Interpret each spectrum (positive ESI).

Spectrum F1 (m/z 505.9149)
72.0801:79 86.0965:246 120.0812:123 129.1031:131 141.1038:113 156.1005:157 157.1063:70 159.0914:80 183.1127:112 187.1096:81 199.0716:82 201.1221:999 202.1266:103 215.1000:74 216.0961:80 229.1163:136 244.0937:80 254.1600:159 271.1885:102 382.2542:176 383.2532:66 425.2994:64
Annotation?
Small ions: 159.0914 C10H11N2+, 120.0812 C8H10N+, 86.0965 C5H12N+, 72.0801 C4H10N+. Possible markers: 86.0965 (leucine or isoleucine immonium). Eluted at 4.2 min.

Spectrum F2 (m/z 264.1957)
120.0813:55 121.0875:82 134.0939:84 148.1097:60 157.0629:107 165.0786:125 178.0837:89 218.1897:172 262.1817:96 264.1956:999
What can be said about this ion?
C16H26NO2+; most likely C16H25NO2 as [M+H]+. No structure assigned. Eluted at 4.7 min.

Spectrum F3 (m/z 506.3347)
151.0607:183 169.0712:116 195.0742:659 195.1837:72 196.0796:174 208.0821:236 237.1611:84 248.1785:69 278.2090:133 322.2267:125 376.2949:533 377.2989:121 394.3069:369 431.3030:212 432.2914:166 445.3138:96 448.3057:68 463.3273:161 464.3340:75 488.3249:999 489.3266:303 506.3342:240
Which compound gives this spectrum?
Formula candidates: C29H45N3NaO3+ 0.20. Neutral losses: H2O to 488.3249, HNCO to 463.3273, C2H5NO2 to 431.3030. Eluted at 6.6 min.

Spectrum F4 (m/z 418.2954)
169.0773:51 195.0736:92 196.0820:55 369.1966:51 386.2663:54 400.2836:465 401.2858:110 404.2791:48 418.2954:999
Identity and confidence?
Ion formula probably C25H40NO4+. Estimated probability 0.84. Eluted at 5.5 min.
Fragment ions: 418.2954: C25H40NO4+ precursor; 404.2791: C24H38NO4+ (loss of CH2); 400.2836: C25H38NO3+ (loss of H2O); 386.2663: C24H36NO3+ (loss of CH4O)
Possible structures for C25H39NO4 [M+H]+ (probability): COC1CC(=O)C23C(=O)NC(CC(C)C)C2C(C)C(C)=CC3C=C(C)CCCC1O (0.30); CC(=O)C1CCC2C3CCC4CC(O)C(N5CCOCC5)CC4(C)C3C(=O)CC12C (0.04); 19,20-dihydrophomacin C, CC1=CC2C=C(C)C(C)C3C(CC(C)C)NC(=O)C23C(=O)CCC(O)CC(CO)C1 (0.04); other (0.62)

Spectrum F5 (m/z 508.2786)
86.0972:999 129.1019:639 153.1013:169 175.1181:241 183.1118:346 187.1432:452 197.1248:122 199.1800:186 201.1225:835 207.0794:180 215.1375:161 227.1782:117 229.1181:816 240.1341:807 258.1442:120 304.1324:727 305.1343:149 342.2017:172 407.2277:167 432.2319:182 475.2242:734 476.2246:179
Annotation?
Small ions: 86.0972 C5H12N+. Possible markers: 86.0972 (leucine or isoleucine immonium). Eluted at 3.8 min.

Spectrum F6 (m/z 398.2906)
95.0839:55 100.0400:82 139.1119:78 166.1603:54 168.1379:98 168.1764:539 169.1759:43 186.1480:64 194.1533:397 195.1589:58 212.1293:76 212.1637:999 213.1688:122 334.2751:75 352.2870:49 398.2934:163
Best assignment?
Ion formula probably C22H40NO5+. Estimated probability 0.76. Eluted at 5.5 min.
Fragment ions: 398.2934: C22H40NO5+ precursor; 334.2751: C21H36NO2+ (loss of CH2O2 + H2O); 212.1637: C12H22NO2+ (loss of C10H18O3); 194.1533: C12H20NO+; 186.1480: C10H20NO2+; 168.1379: C10H18NO+; 139.1119: C9H15O+; 100.0400: C4H6NO2+

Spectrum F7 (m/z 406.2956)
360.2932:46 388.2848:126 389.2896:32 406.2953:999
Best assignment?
Ion formula probably C24H40NO4+. Estimated probability 0.89. Eluted at 5.7 min.
Fragment ions: 406.2953: C24H40NO4+ precursor; 388.2848: C24H38NO3+ (loss of H2O)
Possible structures for C24H39NO4 [M+H]+ (probability): CC(CC1CCCCC1)C(O)C=CC1C(O)CC2C1CC1CCCC(C(=O)O)N12 (0.07); CCCC1CC(C)C(C(O)C=CC2C(O)CC3C2CC2CCCC(C(=O)O)N23)C1 (0.04); 4-(hexadecylamino)phthalic acid, CCCCCCCCCCCCCCCCNc1ccc(C(=O)O)c(C(=O)O)c1 (0.04); CCCC1CCC(C(O)C=CC2C(O)CC3C2CC2CCCC(C(=O)O)N23)CC1 (0.04); other (0.81)

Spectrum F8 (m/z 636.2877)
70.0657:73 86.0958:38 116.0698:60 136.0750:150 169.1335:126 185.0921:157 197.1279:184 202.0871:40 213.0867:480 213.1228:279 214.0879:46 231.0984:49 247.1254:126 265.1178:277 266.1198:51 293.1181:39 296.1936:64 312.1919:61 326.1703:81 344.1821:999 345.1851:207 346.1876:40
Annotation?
Small ions: 116.0698 C5H10NO2+, 70.0657 C4H8N+. Eluted at 3.6 min.

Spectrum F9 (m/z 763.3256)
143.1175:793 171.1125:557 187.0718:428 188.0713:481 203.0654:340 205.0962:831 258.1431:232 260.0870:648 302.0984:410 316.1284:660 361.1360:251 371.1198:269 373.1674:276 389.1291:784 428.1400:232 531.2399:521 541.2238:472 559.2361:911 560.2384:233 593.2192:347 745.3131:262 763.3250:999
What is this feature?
Ion formula probably C33H47N8O13+. Estimated probability 0.68. Eluted at 3.7 min.
Fragment ions: 763.3250: C33H47N8O13+ precursor; 745.3131: C33H45N8O12+ (loss of H2O); 258.1431: C11H20N3O4+; 205.0962: C11H13N2O2+; 203.0654: C7H11N2O5+; 188.0713: C11H10NO2+; 171.1125: C8H15N2O2+; 143.1175: C7H15N2O+

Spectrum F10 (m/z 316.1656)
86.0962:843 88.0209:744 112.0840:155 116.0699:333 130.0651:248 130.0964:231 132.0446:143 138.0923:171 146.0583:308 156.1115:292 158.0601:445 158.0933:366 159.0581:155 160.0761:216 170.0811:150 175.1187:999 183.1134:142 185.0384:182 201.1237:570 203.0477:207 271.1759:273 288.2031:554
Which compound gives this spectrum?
Small ions: 130.0964 C5H12N3O+, 130.0651 C9H8N+, 116.0699 C5H10NO2+, 86.0962 C5H12N+. Possible markers: 130.0651 (indole methylene), 86.0962 (leucine or isoleucine immonium). Eluted at 3.6 min.

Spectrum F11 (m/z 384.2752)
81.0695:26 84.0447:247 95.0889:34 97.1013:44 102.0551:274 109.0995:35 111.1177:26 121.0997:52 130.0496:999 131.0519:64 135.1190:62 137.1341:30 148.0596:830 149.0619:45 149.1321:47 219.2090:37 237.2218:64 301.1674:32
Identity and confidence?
Tentatively the lipid FA 16:1 amide of glutamic acid (C21H37NO5, [M+H]+). Estimated probability 0.62. Eluted at 7.2 min.
Fragment ions: 237.2218: C16H29O+ (loss of C5H9NO4); 149.1321: C11H17+; 148.0596: C5H10NO4+; 130.0496: C5H8NO3+; 102.0551: C4H8NO2+; 97.1013: C7H13+; 84.0447: C4H6NO+

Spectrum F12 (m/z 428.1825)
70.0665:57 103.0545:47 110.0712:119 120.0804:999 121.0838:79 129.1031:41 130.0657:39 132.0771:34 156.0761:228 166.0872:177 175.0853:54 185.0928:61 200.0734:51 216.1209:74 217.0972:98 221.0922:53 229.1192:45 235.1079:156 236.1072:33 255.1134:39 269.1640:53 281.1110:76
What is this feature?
Tentatively Phe-Asp-Phe, NC(Cc1ccccc1)C(=O)NC(CC(=O)O)C(=O)NC(Cc1ccccc1)C(=O)O or a related isomer (C22H25N3O6, [M+H]+). Estimated probability 0.62. Eluted at 3.9 min.
Fragment ions: 281.1110: C13H17N2O5+ (loss of C9H9NO); 269.1640: C17H21N2O+ (loss of C5H5NO5); 235.1079: C12H15N2O3+ (loss of C10H11NO3); 229.1192: C10H17N2O4+ (loss of C12H9NO2); 221.0922: C11H13N2O3+; 217.0972: C12H13N2O2+; 185.0928: C8H13N2O3+; 175.0853: C10H11N2O+; 156.0761: C6H10N3O2+; 120.0804: C8H10N+; 110.0712: C5H8N3+; 103.0545: C8H7+
Possible structures for C22H25N3O6 [M+H]+ (probability): Phe-Asp-Phe, NC(Cc1ccccc1)C(=O)NC(CC(=O)O)C(=O)NC(Cc1ccccc1)C(=O)O (0.62); other (0.38)

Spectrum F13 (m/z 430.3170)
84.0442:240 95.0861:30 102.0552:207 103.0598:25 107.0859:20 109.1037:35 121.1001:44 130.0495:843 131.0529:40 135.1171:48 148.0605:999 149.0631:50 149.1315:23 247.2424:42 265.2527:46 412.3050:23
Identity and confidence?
Tentatively 2-(12-hydroxyoctadecanoylamino)pentanedioic acid, CCCCCCC(O)CCCCCCCCCCC(=O)NC(CCC(=O)O)C(=O)O or a related isomer (C23H43NO6, [M+H]+). Estimated probability 0.53. Eluted at 6.7 min.
Fragment ions: 265.2527: C18H33O+ (loss of C5H11NO5); 247.2424: C18H31+ (loss of C5H13NO6); 148.0605: C5H10NO4+; 135.1171: C10H15+; 130.0495: C5H8NO3+; 121.1001: C9H13+; 102.0552: C4H8NO2+; 84.0442: C4H6NO+
Possible structures for C23H43NO6 [M+H]+ (probability): 2-(12-hydroxyoctadecanoylamino)pentanedioic acid, CCCCCCC(O)CCCCCCCCCCC(=O)NC(CCC(=O)O)C(=O)O (0.33); 3-hydroxyoctadecanoyl glutamic acid, CCCCCCCCCCCCCCCC(O)CC(=O)NC(CCC(=O)O)C(=O)O (in silico) (0.06); other (0.61)

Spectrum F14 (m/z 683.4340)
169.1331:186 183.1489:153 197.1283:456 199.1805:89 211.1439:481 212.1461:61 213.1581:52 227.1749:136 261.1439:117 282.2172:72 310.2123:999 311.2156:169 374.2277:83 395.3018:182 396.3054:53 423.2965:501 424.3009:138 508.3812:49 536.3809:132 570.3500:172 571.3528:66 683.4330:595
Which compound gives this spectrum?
C33H59N6O9+; most likely C33H58N6O9 as [M+H]+. No structure assigned. Estimated probability 0.80. Eluted at 4.2 min.
Fragment ions: 683.4330: C33H59N6O9+ precursor; 374.2277: C17H32N3O6+; 310.2123: C16H28N3O3+; 282.2172: C15H28N3O2+; 227.1749: C12H23N2O2+; 211.1439: C11H19N2O2+; 199.1805: C11H23N2O+; 197.1283: C10H17N2O2+; 183.1489: C10H19N2O+; 169.1331: C9H17N2O+

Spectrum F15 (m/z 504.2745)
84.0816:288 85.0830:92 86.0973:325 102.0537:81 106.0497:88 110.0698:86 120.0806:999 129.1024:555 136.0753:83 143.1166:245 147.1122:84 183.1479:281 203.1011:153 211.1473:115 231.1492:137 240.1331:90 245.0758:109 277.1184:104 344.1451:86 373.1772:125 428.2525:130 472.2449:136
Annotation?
Small ions: 147.1122 C6H15N2O2+, 120.0806 C8H10N+, 106.0497 C3H8NO3+, 102.0537 C4H8NO2+, 86.0973 C5H12N+, 84.0816 C5H10N+. Possible markers: 120.0806 (phenylalanine immonium), 86.0973 (leucine or isoleucine immonium), 84.0816 (lysine or pipecolate immonium). Eluted at 3.9 min.

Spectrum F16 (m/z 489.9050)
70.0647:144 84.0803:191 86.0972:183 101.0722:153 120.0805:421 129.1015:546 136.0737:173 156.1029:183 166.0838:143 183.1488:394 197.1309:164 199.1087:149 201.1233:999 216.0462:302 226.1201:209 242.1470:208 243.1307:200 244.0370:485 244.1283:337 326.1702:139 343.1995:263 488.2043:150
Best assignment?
Small ions: 120.0805 C8H10N+, 86.0972 C5H12N+, 84.0803 C5H10N+, 70.0647 C4H8N+. Possible markers: 120.0805 (phenylalanine immonium), 86.0972 (leucine or isoleucine immonium), 84.0803 (lysine or pipecolate immonium). Eluted at 3.7 min.

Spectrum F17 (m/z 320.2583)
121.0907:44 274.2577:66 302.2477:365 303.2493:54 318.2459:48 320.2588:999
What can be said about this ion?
Formula candidates: C20H34NO2+ 0.83. If right, neutral C20H33NO2, [M+H]+. Neutral losses: H2O to 302.2477. Eluted at 5.6 min.

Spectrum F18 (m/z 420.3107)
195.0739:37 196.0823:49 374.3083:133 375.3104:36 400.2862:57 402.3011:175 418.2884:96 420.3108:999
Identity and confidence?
The ion is C25H42NO4+. Eluted at 5.8 min.

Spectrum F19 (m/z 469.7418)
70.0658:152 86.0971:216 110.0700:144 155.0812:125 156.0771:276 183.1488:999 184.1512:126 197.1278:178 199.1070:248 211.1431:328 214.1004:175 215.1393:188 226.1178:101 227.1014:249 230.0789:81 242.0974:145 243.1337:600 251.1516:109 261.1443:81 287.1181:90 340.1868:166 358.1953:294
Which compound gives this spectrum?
Small ions: 86.0971 C5H12N+, 70.0658 C4H8N+. Possible markers: 86.0971 (leucine or isoleucine immonium), 70.0658 (proline immonium). Eluted at 3.8 min.

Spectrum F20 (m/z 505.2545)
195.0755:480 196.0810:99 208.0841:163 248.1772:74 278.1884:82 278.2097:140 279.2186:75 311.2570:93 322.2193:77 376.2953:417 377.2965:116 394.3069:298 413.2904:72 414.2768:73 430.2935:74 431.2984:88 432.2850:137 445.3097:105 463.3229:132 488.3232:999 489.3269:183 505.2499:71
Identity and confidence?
Ion formula probably C22H43NaO9P+. This scan alone may not settle the call. Much of the strong signal is not assigned to this ion. Eluted at 6.6 min.

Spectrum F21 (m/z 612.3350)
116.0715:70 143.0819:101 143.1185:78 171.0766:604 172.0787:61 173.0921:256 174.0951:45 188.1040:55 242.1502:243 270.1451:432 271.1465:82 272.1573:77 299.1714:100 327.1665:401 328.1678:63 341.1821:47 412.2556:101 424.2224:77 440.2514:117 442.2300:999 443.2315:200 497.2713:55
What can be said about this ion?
Ion formula probably C27H46N7O9+. Estimated probability 0.69. Eluted at 3.5 min.
Fragment ions: 424.2224: C24H30N3O4+ (loss of C3H16N4O5); 272.1573: C7H22N5O6+; 242.1502: C11H20N3O3+; 173.0921: C7H13N2O3+; 171.0766: C7H11N2O3+; 143.1185: C7H15N2O+; 143.0819: C6H11N2O2+; 116.0715: C5H10NO2+

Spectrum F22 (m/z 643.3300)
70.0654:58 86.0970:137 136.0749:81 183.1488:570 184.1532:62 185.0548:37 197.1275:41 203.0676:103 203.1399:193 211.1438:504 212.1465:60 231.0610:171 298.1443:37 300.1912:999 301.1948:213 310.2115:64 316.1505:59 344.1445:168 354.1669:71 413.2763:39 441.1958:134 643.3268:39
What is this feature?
Small ions: 86.0970 C5H12N+, 70.0654 C4H8N+. Eluted at 3.8 min.

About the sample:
Source given for the study: food metagenome
Acquired on: maXis
Study design: Food and beverage samples (tea, coffee, tomato, meat, milk and yogurt) were profiled by untargeted LC-MS/MS as part of a FoodOmics class project. The design is mainly a survey of food types, with some time-course tomato samples.
Preparation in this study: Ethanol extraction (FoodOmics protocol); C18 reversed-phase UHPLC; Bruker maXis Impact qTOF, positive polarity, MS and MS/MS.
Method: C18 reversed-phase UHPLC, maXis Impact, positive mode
Extract: ethanol
Material: beef
Project: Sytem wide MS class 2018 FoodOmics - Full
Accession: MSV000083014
